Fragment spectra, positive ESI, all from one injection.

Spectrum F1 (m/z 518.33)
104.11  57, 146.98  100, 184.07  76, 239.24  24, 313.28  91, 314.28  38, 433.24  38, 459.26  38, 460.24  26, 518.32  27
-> Ion formula C24H50NNaO7P+; adduct and structure open. A better scan would help confirm this. Elutes at 6.2 min.

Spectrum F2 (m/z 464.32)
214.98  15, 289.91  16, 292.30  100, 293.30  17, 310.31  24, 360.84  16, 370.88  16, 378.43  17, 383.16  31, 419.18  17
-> Best ion formula, uncertain: C23H47NO6P+. A better scan would help confirm this. Elutes at 6.5 min.

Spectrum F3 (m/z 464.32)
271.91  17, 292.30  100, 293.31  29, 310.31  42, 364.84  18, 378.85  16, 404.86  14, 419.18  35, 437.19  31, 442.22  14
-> Best ion formula, uncertain: C23H47NO6P+. A better scan would help confirm this. Elutes at 6.5 min.

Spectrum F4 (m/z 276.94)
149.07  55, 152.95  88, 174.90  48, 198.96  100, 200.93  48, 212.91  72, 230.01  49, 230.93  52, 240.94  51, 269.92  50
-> Reads as inorganic or metal-containing ion. Elutes at 6.1 min.

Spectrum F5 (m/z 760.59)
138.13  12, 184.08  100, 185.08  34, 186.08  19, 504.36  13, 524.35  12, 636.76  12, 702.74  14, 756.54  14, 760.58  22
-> C42H83NO8P+; most likely C42H82NO8P as [M+H]+. No structure assigned. Elutes at 6.6 min.

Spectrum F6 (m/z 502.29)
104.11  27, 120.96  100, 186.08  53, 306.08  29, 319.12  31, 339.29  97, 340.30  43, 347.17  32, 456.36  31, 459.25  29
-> Best ion formula, uncertain: C23H46NNaO7P+. A better scan would help confirm this. Elutes at 6.3 min.

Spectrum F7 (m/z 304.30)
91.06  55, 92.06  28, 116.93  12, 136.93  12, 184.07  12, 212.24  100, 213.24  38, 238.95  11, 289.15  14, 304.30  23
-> Tentatively Benzododecinium, CCCCCCCCCCCC[N+](C)(C)Cc1ccccc1 or a related isomer (C21H38N, [M]+). Elutes at 6.1 min.

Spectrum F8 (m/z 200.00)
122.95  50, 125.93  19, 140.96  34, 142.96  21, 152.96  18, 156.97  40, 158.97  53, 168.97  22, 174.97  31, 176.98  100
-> Reads as inorganic or metal-containing ion. Elutes at 6.4 min.

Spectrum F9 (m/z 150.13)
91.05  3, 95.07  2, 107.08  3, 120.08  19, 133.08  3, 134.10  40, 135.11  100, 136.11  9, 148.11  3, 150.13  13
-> Ion formula C10H16N+; adduct and structure open. A better scan would help confirm this. Elutes at 6.5 min.

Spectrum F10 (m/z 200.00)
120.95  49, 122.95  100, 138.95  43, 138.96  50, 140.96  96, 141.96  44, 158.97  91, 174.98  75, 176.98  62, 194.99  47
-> Reads as inorganic or metal-containing ion. Elutes at 6.3 min.

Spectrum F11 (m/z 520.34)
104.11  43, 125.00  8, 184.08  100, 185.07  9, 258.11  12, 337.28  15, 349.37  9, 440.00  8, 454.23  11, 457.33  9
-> C26H51NO7P+; most likely C26H50NO7P as [M+H]+. No structure assigned. Elutes at 6.1 min.

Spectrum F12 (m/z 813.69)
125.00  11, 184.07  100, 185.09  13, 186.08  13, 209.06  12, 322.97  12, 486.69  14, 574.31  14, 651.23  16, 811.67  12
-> Best ion formula, uncertain: C47H94N2O6P+. Elutes at 6.6 min.

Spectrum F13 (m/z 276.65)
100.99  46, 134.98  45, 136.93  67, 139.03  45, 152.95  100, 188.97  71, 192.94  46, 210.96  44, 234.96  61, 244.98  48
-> Reads as inorganic or metal-containing ion. Elutes at 6.2 min.

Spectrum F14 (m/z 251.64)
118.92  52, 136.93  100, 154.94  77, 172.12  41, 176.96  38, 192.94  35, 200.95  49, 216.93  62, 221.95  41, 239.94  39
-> Reads as inorganic or metal-containing ion. Elutes at 6.5 min.

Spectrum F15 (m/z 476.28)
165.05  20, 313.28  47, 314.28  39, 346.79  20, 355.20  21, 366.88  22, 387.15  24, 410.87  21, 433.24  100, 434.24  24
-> Best ion formula, uncertain: C21H44NNaO7P+. A better scan would help confirm this. Elutes at 6.2 min.

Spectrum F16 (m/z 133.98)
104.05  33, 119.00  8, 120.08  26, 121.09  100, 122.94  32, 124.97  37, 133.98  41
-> Reads as inorganic or metal-containing ion. A better scan would help confirm this. Elutes at 6.6 min.

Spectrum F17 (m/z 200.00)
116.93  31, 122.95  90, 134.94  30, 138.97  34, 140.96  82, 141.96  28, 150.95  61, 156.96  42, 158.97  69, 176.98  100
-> Reads as inorganic or metal-containing ion. Elutes at 6.4 min.

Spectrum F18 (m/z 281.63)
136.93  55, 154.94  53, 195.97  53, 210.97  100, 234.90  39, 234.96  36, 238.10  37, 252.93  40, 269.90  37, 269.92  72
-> Reads as inorganic or metal-containing ion. Elutes at 6.2 min.

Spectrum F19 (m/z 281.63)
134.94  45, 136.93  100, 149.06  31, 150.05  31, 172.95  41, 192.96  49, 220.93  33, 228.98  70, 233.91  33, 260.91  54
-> Reads as inorganic or metal-containing ion. Elutes at 6.3 min.

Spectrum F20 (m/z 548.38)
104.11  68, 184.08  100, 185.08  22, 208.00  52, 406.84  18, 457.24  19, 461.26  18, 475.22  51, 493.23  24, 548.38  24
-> Best ion formula, uncertain: C28H55NO7P+. A better scan would help confirm this. Elutes at 6.6 min.

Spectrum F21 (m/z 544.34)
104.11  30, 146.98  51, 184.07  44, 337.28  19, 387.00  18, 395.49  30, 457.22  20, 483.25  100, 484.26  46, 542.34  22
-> Best ion formula, uncertain: C28H51NO7P+. A better scan would help confirm this. Elutes at 6.1 min.

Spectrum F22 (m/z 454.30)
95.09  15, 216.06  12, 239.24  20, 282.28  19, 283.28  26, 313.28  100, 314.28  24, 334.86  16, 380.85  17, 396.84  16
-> Best ion formula, uncertain: C21H45NO7P+. A better scan would help confirm this. Elutes at 6.2 min.

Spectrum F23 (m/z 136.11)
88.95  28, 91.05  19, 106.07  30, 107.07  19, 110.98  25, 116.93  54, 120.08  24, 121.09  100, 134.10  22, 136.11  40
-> Ion formula C9H14N+; adduct and structure open. Elutes at 6.7 min.

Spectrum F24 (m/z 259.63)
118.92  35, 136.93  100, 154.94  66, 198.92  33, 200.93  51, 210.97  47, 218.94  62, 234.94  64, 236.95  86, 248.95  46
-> Reads as inorganic or metal-containing ion. Elutes at 6.4 min.

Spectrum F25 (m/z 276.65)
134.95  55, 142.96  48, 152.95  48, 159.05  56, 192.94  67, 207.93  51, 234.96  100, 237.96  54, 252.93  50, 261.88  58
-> Reads as inorganic or metal-containing ion. Elutes at 6.3 min.

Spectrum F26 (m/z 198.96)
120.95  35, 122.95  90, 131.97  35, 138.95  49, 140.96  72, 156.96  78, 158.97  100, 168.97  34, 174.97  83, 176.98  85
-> Reads as inorganic or metal-containing ion. Elutes at 6.6 min.

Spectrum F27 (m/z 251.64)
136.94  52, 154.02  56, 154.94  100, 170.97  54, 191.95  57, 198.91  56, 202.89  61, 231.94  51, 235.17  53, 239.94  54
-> Reads as inorganic or metal-containing ion. Elutes at 6.5 min.

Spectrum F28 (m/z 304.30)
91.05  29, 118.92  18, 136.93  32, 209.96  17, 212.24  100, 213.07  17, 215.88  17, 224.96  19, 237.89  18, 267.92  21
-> Best ion formula, uncertain: C21H38N+. A better scan would help confirm this. Elutes at 6.1 min.

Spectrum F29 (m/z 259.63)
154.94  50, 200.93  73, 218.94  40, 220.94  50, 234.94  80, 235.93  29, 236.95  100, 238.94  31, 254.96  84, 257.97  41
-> Reads as inorganic or metal-containing ion. Elutes at 6.3 min.

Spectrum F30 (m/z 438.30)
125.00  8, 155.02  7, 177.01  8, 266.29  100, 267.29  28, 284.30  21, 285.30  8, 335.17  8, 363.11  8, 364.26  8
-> A weak lead: LPE O-16:1, C21H44NO6P, [M+H]+. Elutes at 6.4 min.

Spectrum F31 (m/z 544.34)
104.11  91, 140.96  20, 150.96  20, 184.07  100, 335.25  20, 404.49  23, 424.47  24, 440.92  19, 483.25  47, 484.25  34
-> Best ion formula, uncertain: C28H51NO7P+. A better scan would help confirm this. Elutes at 6.1 min.

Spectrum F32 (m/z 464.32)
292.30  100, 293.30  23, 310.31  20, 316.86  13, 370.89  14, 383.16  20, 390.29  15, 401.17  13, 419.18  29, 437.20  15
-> Best ion formula, uncertain: C23H47NO6P+. A better scan would help confirm this. Elutes at 6.5 min.

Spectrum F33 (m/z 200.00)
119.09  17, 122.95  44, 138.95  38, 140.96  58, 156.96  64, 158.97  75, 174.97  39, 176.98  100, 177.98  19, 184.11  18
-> Reads as inorganic or metal-containing ion. Elutes at 6.5 min.

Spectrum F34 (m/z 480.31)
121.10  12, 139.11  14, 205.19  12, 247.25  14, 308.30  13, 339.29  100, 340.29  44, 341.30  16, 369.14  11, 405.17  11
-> Best ion formula, uncertain: C23H47NO7P+. Elutes at 6.2 min.

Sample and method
Sample origin: Homo sapiens
MS platform: maXis
Run details: extract: ethyl acetate then methanol; method: Bruker maXis qTOF, positive mode, LC-MS/MS; material: sputum; clinical group: cystic fibrosis
Dataset: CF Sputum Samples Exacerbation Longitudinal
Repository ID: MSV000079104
